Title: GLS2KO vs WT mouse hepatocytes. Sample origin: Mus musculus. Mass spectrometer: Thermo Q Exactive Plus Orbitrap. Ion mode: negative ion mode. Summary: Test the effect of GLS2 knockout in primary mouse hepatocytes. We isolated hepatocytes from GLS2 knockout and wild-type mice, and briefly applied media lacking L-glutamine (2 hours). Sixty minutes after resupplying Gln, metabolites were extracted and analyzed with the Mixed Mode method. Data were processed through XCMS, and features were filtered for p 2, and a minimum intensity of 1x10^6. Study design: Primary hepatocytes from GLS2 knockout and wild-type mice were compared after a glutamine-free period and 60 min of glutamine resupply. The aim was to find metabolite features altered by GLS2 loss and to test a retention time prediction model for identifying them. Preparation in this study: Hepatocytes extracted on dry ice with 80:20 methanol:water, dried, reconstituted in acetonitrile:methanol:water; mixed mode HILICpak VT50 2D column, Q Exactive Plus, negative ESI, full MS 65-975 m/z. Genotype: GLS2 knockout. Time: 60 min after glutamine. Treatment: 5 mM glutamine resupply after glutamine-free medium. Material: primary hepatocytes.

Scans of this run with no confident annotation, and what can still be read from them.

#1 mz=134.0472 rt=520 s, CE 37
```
65.9984=3
71.0760=8
71.0798=6
74.0713=3
92.0254=11 = C4H2N3- loss of CH2N2
107.0363=25 = C4H3N4- loss of HCN
134.0472=100 = precursor
```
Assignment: Tentatively Adenine, Nc1nc[nH]c2ncnc1-2 or a related isomer (C5H5N5, [M-H]-). (p = 0.62).
Ranked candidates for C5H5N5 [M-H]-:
- Adenine, Nc1nc[nH]c2ncnc1-2, p=0.32
- 4-amino-1H-imidazole-5-carboximidoyl isocyanide, [C-]#[N+]C(=N)c1[nH]cnc1N, p=0.07
- 2-Aminopurine, Nc1ncc2[nH]cnc2n1, p=0.07
- 3H-imidazo[4,5-b]pyrazin-5-amine, Nc1cnc2nc[nH]c2n1, p=0.05
- Zarzissine, Nc1nc2cnncc2[nH]1, p=0.04
- not listed, p=0.45

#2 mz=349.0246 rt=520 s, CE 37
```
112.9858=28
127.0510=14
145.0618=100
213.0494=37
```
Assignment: Ranked ion formulas (unconfirmed): C13H9N4O6S-, score 0.08. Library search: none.

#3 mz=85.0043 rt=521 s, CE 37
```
57.9933=6 = CNO2- loss of HCN
70.9416=4
70.9452=1
85.0044=100 = precursor
```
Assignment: Ion C2HN2O2-, likely [M-H]- of C2H2N2O2; structure open. (p = 0.90).
Ranked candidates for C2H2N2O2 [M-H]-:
- 1-cyano-N-hydroxyformamide, N#CC(=O)NO, p=0.28
- not listed, p=0.72

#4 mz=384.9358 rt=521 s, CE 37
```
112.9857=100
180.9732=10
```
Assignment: Likely salt cluster ion: C6O6F9Na2-. (p = 0.96)

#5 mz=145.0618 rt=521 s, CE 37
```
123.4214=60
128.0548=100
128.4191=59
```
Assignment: Composition C5H9N2O3-; not identified further. This scan alone may not settle the call. Much of the strong signal is not assigned to this ion.

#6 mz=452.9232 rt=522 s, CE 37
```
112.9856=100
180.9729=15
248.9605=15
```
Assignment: Likely inorganic or metal-containing ion. (p = 0.80)

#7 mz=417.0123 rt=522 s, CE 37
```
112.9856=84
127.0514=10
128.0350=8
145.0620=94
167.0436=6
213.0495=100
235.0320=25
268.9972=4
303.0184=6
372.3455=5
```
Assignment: Formula: undetermined. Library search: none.

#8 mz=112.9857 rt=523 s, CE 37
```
55.6295=21
57.3077=18
65.1202=16
68.9958=100 = CF3- loss of CO2
72.3565=28
84.9907=31 = CF3O- loss of CO
96.2982=19
98.7537=16
```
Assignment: Composition C2F3O2-; not identified further. Possibly formed in the source. (p = 0.97)

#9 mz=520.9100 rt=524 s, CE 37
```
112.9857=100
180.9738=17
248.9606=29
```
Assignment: Likely inorganic or metal-containing ion. (p = 0.80)

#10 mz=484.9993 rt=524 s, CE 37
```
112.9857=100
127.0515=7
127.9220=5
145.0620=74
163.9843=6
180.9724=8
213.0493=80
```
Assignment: Formula: undetermined. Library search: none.

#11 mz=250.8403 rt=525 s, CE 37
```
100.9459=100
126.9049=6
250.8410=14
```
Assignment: Likely inorganic or metal-containing ion. (p = 0.65)

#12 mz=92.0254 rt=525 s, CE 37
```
65.0145=100 = C3HN2- loss of HCN
92.0255=19 = precursor
```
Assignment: Ion C4H2N3-, likely [M-H]- of C4H3N3; structure open. Class: Organonitrogen compounds. (p = 0.99).
Ranked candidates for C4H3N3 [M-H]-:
- 2-(aminomethylidene)propanedinitrile, N#CC(C#N)=CN, p=0.47
- 2-aminobut-2-enedinitrile, N#CC=C(N)C#N, p=0.05
- 1H-pyrazole-4-carbonitrile, N#Cc1cn[nH]c1, p=0.04
- not listed, p=0.44

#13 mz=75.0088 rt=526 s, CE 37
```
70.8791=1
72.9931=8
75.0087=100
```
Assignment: Tentative composition C2H3O3-. Possibly formed in the source.

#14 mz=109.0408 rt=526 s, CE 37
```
60.0696=14
67.0302=100 = C3H3N2- loss of C2H2O
109.0411=35 = precursor
```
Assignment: Ion C5H5N2O-, likely [M-H]- of C5H6N2O; structure open. (p = 0.98).
Ranked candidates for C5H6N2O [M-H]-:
- 1-Acetylimidazole, CC(=O)n1ccnc1, p=0.14
- not listed, p=0.86

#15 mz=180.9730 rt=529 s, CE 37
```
112.9856=100 = C2F3O2- loss of CHNaO2
```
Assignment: [M-H+HCOONa]- of C2HF3O2; best candidate, uncertain: Trifluoroacetic acid, O=C(O)C(F)(F)F. Another ion of the same compound would help confirm this. (p = 0.69)

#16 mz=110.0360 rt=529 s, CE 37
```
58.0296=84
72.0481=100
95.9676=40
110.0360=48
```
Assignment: Tentative composition C4H4N3O-. Much of the strong signal is not assigned to this ion.

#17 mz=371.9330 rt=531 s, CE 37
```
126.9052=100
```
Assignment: Likely inorganic or metal-containing ion. (p = 0.65)

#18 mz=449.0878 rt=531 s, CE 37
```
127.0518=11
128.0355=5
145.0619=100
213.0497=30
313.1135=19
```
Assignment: Ranked ion formulas (unconfirmed): C16H21N2O11S-, score 0.23. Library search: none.

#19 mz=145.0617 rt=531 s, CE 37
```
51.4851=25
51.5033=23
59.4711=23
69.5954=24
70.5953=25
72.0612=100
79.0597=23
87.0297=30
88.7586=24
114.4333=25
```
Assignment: Tentative composition C5H9N2O3-. Much of the strong signal is not assigned to this ion.

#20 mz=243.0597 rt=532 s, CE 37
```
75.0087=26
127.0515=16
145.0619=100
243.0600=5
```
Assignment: Formula: undetermined. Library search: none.

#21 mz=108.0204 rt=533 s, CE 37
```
64.0066=12 = C3N2-•
66.0349=60
90.0097=100 = C4N3- loss of H2O
97.9854=15
108.0202=22 = precursor
```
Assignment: Ion C4H2N3O-, likely [M-H]- of C4H3N3O; structure open. (p = 0.80)

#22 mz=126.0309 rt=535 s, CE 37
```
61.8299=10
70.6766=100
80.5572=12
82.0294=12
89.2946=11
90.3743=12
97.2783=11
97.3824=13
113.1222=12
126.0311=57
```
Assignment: Tentative composition C4H4N3O2-. This scan alone may not settle the call. Much of the strong signal is not assigned to this ion.

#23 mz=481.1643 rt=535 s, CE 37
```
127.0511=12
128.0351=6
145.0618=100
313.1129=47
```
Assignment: Likely magnesium adduct ion: MgC15H29N4O12-. (p = 0.55)

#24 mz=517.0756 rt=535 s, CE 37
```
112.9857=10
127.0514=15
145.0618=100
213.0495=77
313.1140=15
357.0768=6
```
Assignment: Formula: undetermined. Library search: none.

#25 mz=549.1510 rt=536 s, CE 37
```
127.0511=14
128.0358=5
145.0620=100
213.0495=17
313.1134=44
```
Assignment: Ranked ion formulas (unconfirmed): C28H25N2O10-, score 0.25; C21H30N2O13P-, score 0.10. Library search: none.

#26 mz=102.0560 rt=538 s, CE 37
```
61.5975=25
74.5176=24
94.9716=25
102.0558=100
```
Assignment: Tentative composition C4H8NO2-. Possibly formed in the source.

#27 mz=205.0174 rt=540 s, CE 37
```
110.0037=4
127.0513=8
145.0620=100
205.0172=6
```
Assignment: Formula: undetermined. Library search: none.

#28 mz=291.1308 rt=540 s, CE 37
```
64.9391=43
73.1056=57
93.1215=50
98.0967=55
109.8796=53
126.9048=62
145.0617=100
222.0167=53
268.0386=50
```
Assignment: Composition C10H19N4O6-; not identified further. Another ion of the same compound would help confirm this. Much of the strong signal is not assigned to this ion.

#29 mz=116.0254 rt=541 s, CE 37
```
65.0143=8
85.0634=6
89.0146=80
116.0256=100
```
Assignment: Ion C6H2N3-, likely [M-H]- of C6H3N3; structure open. (p = 0.88) The spectrum may be mixed.

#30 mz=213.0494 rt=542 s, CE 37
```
127.0514=16 = C5H7N2O2- (*C(=O)C(N)CCC(N)=O)
128.0354=6 = C5H6NO3- loss of CH4NNaO2
145.0620=100 = C5H9N2O3- loss of CHNaO2
```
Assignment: Likely Glutamine, NC(=O)CCC(N)C(=O)O (C5H10N2O3, [M-H+HCOONa]-). Class: Carboxylic acids and derivatives. Another ion of the same compound would help confirm this. (p = 0.72)

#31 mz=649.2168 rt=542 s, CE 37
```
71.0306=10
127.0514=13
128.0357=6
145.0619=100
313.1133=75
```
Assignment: Formula: undetermined. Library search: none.

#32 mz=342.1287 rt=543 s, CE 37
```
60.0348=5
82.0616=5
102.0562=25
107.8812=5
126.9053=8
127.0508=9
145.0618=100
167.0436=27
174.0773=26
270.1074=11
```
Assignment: Formula: undetermined. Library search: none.

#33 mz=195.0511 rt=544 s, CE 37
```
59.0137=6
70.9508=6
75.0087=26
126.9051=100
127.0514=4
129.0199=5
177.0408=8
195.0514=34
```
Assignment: Composition C6H11O7-; not identified further. Much of the strong signal is not assigned to this ion.

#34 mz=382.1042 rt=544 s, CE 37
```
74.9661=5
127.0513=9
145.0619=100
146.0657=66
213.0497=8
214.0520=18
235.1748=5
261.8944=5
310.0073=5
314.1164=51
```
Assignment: Formula: undetermined. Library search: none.
